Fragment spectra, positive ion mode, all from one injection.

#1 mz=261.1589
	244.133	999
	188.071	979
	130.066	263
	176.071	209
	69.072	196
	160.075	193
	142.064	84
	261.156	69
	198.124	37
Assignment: C15H21N2O2+; most likely C15H20N2O2 as [M+H]+. No structure assigned. Retention 31 s.
Annotated peaks: 130.066 C9H8N+; 142.064 C10H8N+; 160.075 C10H10NO+; 176.071 C10H10NO2+ (C5H11N lost); 188.071 C11H10NO2+ (C4H11N lost); 244.133 C15H18NO2+ (NH3 lost)

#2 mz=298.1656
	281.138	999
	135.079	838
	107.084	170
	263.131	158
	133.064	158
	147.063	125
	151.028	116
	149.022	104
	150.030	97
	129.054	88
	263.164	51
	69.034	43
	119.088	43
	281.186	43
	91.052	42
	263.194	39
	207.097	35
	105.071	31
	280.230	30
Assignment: C15H24NO5+; most likely C15H20O5 as [M+NH4]+. No structure assigned. Retention 31 s.
Annotated peaks: 69.034 C4H5O+; 129.054 C6H9O3+; 133.064 C9H9O+; 135.079 C9H11O+; 149.022 C8H5O3+; 281.138 C15H21O5+ (NH3 lost)

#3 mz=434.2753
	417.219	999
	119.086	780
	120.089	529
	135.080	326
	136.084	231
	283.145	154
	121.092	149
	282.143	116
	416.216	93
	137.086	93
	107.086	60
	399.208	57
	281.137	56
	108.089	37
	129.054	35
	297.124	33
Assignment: Low-mass fragments fit 119.086 C9H11+, 107.086 C8H11+. No formula scored well. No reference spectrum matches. Retention 42 s.

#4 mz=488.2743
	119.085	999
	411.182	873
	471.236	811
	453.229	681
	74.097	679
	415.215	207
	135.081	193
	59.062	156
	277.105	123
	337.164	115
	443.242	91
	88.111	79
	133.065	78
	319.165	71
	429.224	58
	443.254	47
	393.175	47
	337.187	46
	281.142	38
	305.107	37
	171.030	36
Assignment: Low-mass fragments fit 135.081 C9H11O+, 119.085 C9H11+, 88.111 C5H14N+, 74.097 C4H12N+. No formula scored well. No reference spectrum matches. Retention 54 s.

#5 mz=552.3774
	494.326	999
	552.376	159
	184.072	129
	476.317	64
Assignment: Best ion formula, uncertain: C25H55NNaO10+. This ion alone may not settle the call. Retention 72 s.

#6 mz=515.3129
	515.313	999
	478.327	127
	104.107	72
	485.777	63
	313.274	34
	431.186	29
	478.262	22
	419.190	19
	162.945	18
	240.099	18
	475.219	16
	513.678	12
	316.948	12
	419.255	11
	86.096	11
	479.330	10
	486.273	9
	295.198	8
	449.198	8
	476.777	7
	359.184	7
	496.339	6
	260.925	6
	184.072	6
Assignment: Low-mass fragments fit 104.107 C5H14NO+, 86.096 C5H12N+. No formula scored well. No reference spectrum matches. Retention 94 s.

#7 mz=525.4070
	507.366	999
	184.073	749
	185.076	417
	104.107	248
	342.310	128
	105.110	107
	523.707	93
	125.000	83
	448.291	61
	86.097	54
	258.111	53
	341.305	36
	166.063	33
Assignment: Low-mass fragments fit 104.107 C5H14NO+, 86.097 C5H12N+. No formula scored well. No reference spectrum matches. Retention 147 s.

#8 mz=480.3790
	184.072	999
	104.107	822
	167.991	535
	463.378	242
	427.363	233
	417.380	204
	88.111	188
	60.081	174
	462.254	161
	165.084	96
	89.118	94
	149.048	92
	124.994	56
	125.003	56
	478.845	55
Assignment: Low-mass fragments fit 104.107 C5H14NO+, 88.111 C5H14N+, 60.081 C3H10N+. No formula scored well. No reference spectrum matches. Retention 160 s.

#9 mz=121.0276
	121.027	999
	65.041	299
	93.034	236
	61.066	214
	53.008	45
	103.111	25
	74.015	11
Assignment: C7H5O2+; most likely C7H4O2 as [M+H]+. No structure assigned. Retention 255 s.

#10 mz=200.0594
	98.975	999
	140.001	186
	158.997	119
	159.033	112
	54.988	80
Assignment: Reads as calcium adduct ion (CaC7H14NO3+). Retention 260 s.

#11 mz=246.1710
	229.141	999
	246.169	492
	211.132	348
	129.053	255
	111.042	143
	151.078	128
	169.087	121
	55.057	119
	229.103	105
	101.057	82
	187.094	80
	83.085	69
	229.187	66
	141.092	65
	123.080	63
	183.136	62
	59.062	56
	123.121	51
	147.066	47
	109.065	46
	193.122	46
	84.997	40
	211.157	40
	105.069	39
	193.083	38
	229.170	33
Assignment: Precursor loses H2O + NH3 to 211.132. Tentative formulas, best first: C12H24NO4+ (score 0.77, explains 45%). If C12H24NO4+: fragment formulas: 229.141 C12H21O4+, 211.132 C12H19O3+, 193.122 C12H17O2+, 129.053 C6H9O3+, 123.080 C8H11O+, 109.065 C7H9O+, 83.085 C6H11+. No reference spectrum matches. Retention 263 s.

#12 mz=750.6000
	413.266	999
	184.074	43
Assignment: Tentative formulas, best first: C41H85NO8P+ (score 0.23, explains 78%). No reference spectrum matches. Retention 277 s.

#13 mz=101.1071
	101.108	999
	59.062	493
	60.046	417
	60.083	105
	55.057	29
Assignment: C5H13N2+; most likely C5H12N2 as [M+H]+. No structure assigned. Retention 308 s.

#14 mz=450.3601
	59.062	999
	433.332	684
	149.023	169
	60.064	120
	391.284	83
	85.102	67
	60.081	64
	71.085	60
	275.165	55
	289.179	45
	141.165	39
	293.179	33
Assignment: Composition C27H48NO4+; not identified further. This ion alone may not settle the call. Retention 312 s.

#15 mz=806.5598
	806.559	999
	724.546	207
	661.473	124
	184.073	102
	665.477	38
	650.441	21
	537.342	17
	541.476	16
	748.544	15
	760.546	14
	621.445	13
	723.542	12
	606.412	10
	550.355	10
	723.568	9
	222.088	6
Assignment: Best ion formula, uncertain: C42H81NO11P+. Retention 318 s.
Annotated peaks: 184.073 C5H15NO4P+; 541.476 C33H66O3P+; 606.412 C31H61NO8P+; 621.445 C33H66O8P+; 650.441 C33H65NO9P+; 665.477 C35H70O9P+; 724.546 C38H79NO9P+ (C4H2O2 lost); 748.544 C40H79NO9P+ (C2H2O2 lost); 760.546 C41H79NO9P+ (CH2O2 lost); 806.559 C42H81NO11P+ precursor

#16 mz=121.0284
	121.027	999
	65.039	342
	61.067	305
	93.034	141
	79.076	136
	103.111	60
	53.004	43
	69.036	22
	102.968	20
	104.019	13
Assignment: Low-mass fragments fit 93.034 C6H5O+, 65.039 C5H5+. No formula scored well. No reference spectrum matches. Retention 318 s.

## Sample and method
Organism or sample type: Mus musculus
Strain: C57BL/6
Time: 24 weeks of age
Treatment: high-fat diet, diet reversed to control
Material: plasma
Project: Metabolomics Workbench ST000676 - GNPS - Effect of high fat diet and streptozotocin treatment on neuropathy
